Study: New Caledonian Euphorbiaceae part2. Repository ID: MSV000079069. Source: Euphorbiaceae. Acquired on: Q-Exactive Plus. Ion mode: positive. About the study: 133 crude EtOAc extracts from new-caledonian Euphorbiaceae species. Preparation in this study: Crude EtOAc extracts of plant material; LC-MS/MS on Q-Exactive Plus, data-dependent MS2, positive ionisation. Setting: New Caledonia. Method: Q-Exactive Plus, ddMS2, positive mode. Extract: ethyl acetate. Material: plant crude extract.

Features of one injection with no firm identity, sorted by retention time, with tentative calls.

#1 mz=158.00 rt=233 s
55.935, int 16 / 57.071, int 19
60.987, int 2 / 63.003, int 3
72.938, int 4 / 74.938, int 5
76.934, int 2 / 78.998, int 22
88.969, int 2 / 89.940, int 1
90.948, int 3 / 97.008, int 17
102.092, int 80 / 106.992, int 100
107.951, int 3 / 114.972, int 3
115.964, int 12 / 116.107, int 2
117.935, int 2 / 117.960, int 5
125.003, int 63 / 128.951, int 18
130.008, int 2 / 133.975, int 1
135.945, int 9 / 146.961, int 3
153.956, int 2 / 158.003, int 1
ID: Likely inorganic or metal-containing ion. This scan alone may not settle the call. (p = 0.78)

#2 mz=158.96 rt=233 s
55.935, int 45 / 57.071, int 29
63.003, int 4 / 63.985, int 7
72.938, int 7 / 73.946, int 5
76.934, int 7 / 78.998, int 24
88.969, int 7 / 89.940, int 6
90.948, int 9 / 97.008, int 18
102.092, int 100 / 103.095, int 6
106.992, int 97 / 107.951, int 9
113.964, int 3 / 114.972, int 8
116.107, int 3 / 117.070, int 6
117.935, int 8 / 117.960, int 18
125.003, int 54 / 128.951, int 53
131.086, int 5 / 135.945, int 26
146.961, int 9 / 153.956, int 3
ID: Likely calcium adduct ion: CaC4H2NO2Na+. (p = 0.69)

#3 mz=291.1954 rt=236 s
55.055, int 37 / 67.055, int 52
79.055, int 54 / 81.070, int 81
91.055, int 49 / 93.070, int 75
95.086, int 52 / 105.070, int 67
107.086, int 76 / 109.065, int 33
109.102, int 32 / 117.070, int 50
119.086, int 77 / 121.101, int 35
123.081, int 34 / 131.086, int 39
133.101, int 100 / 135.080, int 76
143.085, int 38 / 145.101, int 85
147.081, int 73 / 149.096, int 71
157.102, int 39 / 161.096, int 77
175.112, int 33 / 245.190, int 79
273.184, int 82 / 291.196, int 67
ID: Small ions: 161.096 C11H13O+, 157.102 C12H13+, 149.096 C10H13O+, 145.101 C11H13+, 133.101 C10H13+, 131.086 C10H11+, 123.081 C8H11O+, 121.101 C9H13+, 119.086 C9H11+, 117.070 C9H9+, 109.102 C8H13+, 109.065 C7H9O+, 107.086 C8H11+, 105.070 C8H9+, 95.086 C7H11+, 93.070 C7H9+, 91.055 C7H7+, 81.070 C6H9+, 79.055 C6H7+, 67.055 C5H7+, 55.055 C4H7+.

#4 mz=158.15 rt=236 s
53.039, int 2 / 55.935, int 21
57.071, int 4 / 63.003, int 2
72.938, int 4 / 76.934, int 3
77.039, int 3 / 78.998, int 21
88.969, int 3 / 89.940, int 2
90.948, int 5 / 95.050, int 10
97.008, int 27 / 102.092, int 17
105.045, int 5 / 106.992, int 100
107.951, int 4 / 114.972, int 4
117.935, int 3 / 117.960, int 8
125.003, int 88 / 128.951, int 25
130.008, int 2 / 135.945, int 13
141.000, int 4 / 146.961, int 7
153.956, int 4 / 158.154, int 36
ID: Unknown.

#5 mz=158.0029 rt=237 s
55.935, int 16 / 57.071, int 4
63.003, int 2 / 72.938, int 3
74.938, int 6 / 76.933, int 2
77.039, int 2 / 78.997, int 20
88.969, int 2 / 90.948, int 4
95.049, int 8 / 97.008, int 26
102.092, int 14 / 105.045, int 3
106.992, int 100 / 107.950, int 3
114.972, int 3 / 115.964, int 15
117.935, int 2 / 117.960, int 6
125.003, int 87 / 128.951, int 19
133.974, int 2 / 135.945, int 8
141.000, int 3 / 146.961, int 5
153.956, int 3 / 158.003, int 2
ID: No annotation.

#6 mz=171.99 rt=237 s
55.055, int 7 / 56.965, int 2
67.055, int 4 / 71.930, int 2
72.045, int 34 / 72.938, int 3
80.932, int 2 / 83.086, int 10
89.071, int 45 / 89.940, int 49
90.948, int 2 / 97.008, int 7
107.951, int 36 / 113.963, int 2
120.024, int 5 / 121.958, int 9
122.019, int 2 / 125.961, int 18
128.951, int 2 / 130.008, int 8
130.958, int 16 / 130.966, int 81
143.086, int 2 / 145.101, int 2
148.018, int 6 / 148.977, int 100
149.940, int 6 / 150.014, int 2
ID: Likely inorganic or metal-containing ion. (p = 0.80)

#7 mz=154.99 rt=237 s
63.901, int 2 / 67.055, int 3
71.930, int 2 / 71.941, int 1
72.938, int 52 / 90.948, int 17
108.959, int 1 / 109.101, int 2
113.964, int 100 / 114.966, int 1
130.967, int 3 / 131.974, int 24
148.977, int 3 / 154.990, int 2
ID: Likely inorganic or metal-containing ion. (p = 0.80)

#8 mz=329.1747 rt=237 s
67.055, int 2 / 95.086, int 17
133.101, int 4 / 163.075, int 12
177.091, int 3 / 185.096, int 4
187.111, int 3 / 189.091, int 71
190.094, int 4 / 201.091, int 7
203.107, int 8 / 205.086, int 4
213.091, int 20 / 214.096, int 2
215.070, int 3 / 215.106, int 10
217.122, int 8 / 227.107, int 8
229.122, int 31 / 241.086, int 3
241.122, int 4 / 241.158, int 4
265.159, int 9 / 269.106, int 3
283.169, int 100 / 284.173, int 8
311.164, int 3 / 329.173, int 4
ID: Small ions: 95.086 C7H11+.

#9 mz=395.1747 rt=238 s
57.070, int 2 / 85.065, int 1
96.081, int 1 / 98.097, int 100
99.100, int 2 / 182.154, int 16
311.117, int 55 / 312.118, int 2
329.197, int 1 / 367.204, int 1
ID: Small ions: 98.097 C6H12N+.

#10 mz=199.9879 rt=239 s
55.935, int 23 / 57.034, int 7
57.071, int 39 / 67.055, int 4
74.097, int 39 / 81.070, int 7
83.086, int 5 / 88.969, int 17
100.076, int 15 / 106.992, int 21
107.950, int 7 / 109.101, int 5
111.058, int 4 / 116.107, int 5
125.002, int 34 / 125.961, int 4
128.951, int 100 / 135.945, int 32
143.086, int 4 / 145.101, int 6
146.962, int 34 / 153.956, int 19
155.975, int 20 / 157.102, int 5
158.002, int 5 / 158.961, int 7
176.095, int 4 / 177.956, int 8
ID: Likely iron adduct ion: FeC5H8N2O3+. (p = 0.96)

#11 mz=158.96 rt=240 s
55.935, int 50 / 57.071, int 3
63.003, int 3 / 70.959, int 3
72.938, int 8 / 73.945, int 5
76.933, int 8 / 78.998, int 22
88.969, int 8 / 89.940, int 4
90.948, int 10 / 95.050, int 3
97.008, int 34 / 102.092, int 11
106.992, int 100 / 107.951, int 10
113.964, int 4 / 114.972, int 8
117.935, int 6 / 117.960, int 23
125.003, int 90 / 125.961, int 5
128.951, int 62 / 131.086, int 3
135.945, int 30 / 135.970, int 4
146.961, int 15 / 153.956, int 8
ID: Likely calcium adduct ion: CaC4H2NO2Na+. (p = 0.69)

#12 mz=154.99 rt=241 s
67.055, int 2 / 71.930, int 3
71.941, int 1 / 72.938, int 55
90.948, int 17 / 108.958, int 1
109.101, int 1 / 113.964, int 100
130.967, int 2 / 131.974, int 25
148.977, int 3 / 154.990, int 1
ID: Likely inorganic or metal-containing ion. (p = 0.80)

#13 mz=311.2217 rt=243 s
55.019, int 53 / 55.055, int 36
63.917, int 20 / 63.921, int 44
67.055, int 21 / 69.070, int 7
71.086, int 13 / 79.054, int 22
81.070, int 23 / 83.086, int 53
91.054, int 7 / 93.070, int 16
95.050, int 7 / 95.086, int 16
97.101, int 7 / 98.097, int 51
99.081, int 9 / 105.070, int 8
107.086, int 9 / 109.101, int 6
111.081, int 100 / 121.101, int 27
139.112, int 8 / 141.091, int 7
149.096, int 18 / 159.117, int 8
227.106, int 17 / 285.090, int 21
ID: Small ions: 149.096 C10H13O+, 139.112 C9H15O+, 121.101 C9H13+, 111.081 C7H11O+, 109.101 C8H13+, 107.086 C8H11+, 105.070 C8H9+, 99.081 C6H11O+, 98.097 C6H12N+, 97.101 C7H13+, 95.086 C7H11+, 95.050 C6H7O+, 93.070 C7H9+, 91.054 C7H7+, 83.086 C6H11+, 81.070 C6H9+, 79.054 C6H7+, 71.086 C5H11+, 69.070 C5H9+, 67.055 C5H7+, 55.019 C3H3O+.

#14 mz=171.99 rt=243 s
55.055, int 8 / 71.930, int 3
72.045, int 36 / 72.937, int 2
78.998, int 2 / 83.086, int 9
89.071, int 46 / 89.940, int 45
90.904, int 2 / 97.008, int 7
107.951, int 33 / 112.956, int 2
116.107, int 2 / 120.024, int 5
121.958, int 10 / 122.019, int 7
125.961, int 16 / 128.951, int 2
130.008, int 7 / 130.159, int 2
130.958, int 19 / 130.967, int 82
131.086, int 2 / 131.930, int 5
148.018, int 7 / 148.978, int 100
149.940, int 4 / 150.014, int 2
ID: Likely inorganic or metal-containing ion. (p = 0.80)

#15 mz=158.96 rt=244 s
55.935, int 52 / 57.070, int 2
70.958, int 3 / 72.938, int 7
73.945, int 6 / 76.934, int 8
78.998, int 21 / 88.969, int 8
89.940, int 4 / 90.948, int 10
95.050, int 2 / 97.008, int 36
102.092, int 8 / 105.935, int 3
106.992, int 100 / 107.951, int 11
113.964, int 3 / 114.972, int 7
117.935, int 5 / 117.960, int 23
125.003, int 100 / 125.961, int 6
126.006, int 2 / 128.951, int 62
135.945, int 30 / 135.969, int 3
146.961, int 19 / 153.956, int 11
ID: Likely calcium adduct ion: CaC4H2NO2Na+. (p = 0.69)

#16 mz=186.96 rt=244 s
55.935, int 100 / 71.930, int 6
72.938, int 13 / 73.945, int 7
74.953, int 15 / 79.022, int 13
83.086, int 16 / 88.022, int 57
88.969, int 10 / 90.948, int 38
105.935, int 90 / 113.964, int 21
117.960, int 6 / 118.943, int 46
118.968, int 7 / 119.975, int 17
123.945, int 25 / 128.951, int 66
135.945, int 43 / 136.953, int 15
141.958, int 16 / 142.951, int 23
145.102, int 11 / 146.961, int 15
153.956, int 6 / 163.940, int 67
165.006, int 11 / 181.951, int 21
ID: Likely inorganic or metal-containing ion. (p = 0.80)

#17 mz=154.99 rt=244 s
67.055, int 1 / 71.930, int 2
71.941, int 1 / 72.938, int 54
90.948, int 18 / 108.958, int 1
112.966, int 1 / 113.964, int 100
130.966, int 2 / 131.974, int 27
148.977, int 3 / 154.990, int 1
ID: Likely inorganic or metal-containing ion. (p = 0.80)

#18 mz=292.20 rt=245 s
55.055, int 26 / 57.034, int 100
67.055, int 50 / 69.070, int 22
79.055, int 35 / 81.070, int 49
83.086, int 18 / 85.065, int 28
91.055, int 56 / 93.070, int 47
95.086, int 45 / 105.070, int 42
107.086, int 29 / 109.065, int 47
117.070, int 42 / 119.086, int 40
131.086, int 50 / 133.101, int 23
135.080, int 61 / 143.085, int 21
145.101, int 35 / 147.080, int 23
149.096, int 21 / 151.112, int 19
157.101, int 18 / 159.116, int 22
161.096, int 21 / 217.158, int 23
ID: Best ion formula, uncertain: C18H27O3+. What was isolated is the M+1 isotope of that ion. (p = 0.62)

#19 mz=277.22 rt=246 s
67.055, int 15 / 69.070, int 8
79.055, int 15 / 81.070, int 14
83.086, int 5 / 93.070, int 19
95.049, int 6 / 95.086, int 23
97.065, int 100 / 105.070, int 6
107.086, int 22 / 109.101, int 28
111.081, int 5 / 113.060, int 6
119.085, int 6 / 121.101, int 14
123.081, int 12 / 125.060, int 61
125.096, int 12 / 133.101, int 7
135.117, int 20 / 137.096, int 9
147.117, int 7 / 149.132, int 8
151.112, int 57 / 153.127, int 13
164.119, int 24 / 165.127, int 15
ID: Small ions: 69.070 C5H9+, 67.055 C5H7+.
